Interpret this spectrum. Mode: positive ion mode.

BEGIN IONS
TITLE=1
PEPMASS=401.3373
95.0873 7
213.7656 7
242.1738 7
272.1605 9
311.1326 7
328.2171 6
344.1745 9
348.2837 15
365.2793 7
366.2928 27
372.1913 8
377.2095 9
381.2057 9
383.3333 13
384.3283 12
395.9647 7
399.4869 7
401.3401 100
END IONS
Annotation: Formula: undetermined. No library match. Retention 4.6 min.

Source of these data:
Organism: Mus musculus
Acquired on: Bruker impact HD (Q-TOF)
Time: embryonic day 15.5
Project: Maternal and fetal metabolites during MIA (mosue) E15.5
Keywords: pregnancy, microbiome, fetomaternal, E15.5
